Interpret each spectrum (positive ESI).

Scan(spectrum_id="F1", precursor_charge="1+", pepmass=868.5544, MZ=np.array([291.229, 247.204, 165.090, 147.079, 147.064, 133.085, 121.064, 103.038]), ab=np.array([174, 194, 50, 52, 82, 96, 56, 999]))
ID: Likely CCCCCCCCCc1ccc(OCCOCCOCCOCCOCCOCCOCCOCCOCCOCCOCCOCCOCCOCC(=O)O)cc1 (C43H78O16, [M+NH4]+). Observed at 15.0 min.
Peak formulas, by exact mass: 291.229: C19H31O2+ from *CCOCCOc1ccc(CCCCCCCCC)cc1; 247.204: C17H27O+ from *CCOc1ccc(CCCCCCCCC)cc1; 165.090: C10H13O2+; 147.079: C10H11O+; 147.064: C6H11O4+ from *CCOCCOCC(=O)O; 133.085: C6H13O3+; 121.064: C8H9O+; 103.038: C4H7O3+ from *CCOCC(=O)O
Chance of each structure for C43H78O16 [M+NH4]+: CCCCCCCCCc1ccc(OCCOCCOCCOCCOCCOCCOCCOCCOCCOCCOCCOCCOCCOCC(=O)O)cc1 (75%); CCC(C)CCC(CC)c1ccc(OCCOCCOCCOCCOCCOCCOCCOCCOCCOCCOCCOCCOCCOCC(=O)O)cc1 (5%); not listed (20%)

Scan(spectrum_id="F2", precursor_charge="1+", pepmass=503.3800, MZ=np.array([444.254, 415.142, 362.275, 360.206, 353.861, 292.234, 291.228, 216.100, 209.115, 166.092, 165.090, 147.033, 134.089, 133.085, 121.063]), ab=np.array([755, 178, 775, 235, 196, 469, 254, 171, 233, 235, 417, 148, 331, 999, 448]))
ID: Tentative composition C30H51N2O4+. This scan alone may not settle the call. Observed at 15.5 min.

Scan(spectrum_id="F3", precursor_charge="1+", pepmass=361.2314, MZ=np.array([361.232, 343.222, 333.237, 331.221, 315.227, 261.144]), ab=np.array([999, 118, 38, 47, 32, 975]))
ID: Losses from the precursor: H2O to 343.222. Formula candidates: C20H34NaO4+, score 0.34. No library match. Observed at 14.7 min.

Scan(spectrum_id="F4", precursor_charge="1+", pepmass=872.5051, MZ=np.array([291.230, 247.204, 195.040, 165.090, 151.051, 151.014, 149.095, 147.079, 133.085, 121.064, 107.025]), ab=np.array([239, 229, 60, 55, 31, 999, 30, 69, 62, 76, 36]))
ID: Tentative composition C48H74NO13+. This scan alone may not settle the call. Much of the strong signal is not assigned to this ion. Observed at 15.7 min.

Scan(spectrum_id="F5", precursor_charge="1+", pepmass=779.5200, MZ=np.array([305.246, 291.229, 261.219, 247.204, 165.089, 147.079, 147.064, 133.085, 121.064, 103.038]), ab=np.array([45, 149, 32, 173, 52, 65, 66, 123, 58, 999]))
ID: Fragments with one fitting formula: 133.085 C6H13O3+, 121.064 C8H9O+, 103.038 C4H7O3+. No formula scored well. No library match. Observed at 15.4 min.

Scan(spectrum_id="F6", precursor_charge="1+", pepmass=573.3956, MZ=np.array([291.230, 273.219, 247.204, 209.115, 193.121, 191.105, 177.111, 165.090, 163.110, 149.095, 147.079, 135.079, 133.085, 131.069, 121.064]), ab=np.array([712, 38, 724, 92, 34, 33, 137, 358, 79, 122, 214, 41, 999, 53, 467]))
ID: [M+H]+ of C31H56O9; best candidate, uncertain: CCCCCCCCCc1ccc(OCCOCCOCCOCCOCCOCCOCCOCCO)cc1. Class: Phenol ethers. Observed at 14.8 min.
Peak formulas, by exact mass: 291.230: C19H31O2+; 247.204: C17H27O+; 209.115: C12H17O3+; 165.090: C10H13O2+; 163.110: C11H15O+; 149.095: C10H13O+; 147.079: C10H11O+; 135.079: C9H11O+; 131.069: C6H11O3+; 121.064: C8H9O+
Chance of each structure for C31H56O9 [M+H]+: CCCCCCCCCc1ccc(OCCOCCOCCOCCOCCOCCOCCOCCO)cc1 (54%); CCCCCCC(C)(C)c1ccc(OCCOCCOCCOCCOCCOCCOCCOCCO)cc1 (3%); CCC(C)CCC(CC)c1ccc(OCCOCCOCCOCCOCCOCCOCCOCCO)cc1 (3%); not listed (40%)

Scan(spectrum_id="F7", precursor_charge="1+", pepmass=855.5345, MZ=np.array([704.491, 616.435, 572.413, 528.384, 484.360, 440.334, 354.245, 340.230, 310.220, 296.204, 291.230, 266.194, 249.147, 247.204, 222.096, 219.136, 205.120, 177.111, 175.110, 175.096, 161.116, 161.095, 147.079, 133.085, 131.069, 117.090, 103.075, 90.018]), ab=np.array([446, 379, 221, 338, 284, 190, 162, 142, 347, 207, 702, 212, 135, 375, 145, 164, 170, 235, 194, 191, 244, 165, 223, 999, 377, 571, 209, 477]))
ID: Fragments with one fitting formula: 161.116 C8H17O3+, 133.085 C6H13O3+, 131.069 C6H11O3+, 117.090 C6H13O2+, 103.075 C5H11O2+. No formula scored well. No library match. Observed at 15.7 min.

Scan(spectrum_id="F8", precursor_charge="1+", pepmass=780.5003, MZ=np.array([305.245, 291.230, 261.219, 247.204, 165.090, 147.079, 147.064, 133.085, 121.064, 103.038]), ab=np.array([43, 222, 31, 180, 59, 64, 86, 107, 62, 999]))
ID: Fragments with one fitting formula: 133.085 C6H13O3+, 121.064 C8H9O+, 103.038 C4H7O3+. No formula scored well. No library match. Observed at 15.3 min.

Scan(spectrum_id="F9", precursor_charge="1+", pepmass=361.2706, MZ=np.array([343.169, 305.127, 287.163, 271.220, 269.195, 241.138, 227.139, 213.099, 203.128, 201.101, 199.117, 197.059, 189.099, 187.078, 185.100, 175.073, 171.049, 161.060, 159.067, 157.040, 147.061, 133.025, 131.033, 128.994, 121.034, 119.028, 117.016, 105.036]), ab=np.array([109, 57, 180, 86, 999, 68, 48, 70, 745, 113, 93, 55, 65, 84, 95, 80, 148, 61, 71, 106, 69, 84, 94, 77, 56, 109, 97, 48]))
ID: The ion is C23H37O3+. This scan alone may not settle the call. Much of the strong signal is not assigned to this ion. Observed at 15.8 min.

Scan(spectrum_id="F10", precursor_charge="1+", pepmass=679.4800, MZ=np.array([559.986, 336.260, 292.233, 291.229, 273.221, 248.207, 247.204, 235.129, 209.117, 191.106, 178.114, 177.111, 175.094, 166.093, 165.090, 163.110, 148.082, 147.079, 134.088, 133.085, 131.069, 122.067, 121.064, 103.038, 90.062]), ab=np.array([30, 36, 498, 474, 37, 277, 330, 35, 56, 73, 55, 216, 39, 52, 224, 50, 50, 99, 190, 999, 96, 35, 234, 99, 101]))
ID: Fragments with one fitting formula: 133.085 C6H13O3+, 131.069 C6H11O3+, 121.064 C8H9O+, 103.038 C4H7O3+. No formula scored well. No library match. Observed at 14.5 min.

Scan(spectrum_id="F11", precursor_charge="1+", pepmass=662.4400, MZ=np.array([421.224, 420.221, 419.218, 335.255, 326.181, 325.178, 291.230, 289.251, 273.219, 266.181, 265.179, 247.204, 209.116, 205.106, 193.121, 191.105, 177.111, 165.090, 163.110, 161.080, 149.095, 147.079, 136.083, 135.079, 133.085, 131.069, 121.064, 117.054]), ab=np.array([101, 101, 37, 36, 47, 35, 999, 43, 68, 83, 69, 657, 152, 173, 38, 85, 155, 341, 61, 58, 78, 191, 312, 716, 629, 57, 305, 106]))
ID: Fragments with one fitting formula: 163.110 C11H15O+, 161.080 C7H13O4+, 149.095 C10H13O+, 135.079 C9H11O+, 133.085 C6H13O3+, 131.069 C6H11O3+, 121.064 C8H9O+, 117.054 C5H9O3+. No formula scored well. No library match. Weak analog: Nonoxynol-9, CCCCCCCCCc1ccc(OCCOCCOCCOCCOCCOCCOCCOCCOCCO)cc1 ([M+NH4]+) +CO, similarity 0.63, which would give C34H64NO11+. Observed at 15.6 min.

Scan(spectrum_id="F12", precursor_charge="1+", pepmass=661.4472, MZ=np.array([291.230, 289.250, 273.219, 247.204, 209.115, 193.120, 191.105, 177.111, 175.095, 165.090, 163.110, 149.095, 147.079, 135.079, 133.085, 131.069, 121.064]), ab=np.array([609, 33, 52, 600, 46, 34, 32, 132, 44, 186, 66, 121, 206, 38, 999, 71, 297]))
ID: Tentatively CCCCCCCCCc1ccc(OCCOCCOCCOCCOCCOCCOCCOCCOCCOCCO)cc1 or a related isomer (C35H64O11, [M+H]+). Observed at 14.4 min.
Peak formulas, by exact mass: 291.230: C19H31O2+; 273.219: C19H29O+; 247.204: C17H27O+; 209.115: C12H17O3+; 177.111: C8H17O4+; 175.095: C8H15O4+; 165.090: C10H13O2+; 163.110: C11H15O+; 149.095: C10H13O+; 147.079: C10H11O+; 133.085: C6H13O3+; 131.069: C6H11O3+; 121.064: C8H9O+
Chance of each structure for C35H64O11 [M+H]+: CCCCCCCCCc1ccc(OCCOCCOCCOCCOCCOCCOCCOCCOCCOCCO)cc1 (41%); CCCCCCCCCc1ccccc1OCCOCCOCCOCCOCCOCCOCCOCCOCCOCCO (4%); not listed (55%)

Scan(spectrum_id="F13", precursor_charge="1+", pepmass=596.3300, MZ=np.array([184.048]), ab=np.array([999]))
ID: Formula candidates: C31H51NO8P+, score 0.13. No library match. Observed at 15.2 min.

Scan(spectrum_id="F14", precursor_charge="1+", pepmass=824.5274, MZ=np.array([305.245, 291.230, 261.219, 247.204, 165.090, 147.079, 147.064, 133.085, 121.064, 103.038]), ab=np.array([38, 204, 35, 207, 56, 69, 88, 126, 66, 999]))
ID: [M+NH4]+ of C41H74O15; best candidate, uncertain: CCCCCCCCCc1ccc(OCCOCCOCCOCCOCCOCCOCCOCCOCCOCCOCCOCCOCC(=O)O)cc1. Observed at 15.1 min.
Peak formulas, by exact mass: 291.230: C19H31O2+; 247.204: C17H27O+; 165.090: C10H13O2+; 147.079: C10H11O+; 147.064: C6H11O4+; 133.085: C6H13O3+; 121.064: C8H9O+; 103.038: C4H7O3+
Chance of each structure for C41H74O15 [M+NH4]+: CCCCCCCCCc1ccc(OCCOCCOCCOCCOCCOCCOCCOCCOCCOCCOCCOCCOCC(=O)O)cc1 (67%); CCC(C)CCC(CC)c1ccc(OCCOCCOCCOCCOCCOCCOCCOCCOCCOCCOCCOCCOCC(=O)O)cc1 (7%); not listed (26%)

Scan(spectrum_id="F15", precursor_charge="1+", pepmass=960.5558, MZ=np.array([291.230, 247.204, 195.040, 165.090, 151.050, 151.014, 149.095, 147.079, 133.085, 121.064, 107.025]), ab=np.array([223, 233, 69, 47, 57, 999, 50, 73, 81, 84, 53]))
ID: Fragments with one fitting formula: 133.085 C6H13O3+, 121.064 C8H9O+. No formula scored well. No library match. Observed at 15.4 min.

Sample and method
Organism or sample type: Homo sapiens
Mass spectrometer: LTQ Orbitrap Velos
Preparation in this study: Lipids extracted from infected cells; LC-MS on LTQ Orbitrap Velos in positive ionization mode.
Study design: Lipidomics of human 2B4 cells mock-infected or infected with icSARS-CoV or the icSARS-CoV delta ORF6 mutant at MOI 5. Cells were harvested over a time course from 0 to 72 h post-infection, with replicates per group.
Strain: 2B4
Time: 0 h post-infection
Treatment: icSARS-CoV delta ORF6 mutant infection
Dose: MOI 5
Method: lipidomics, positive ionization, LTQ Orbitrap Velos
Material: cells
Project: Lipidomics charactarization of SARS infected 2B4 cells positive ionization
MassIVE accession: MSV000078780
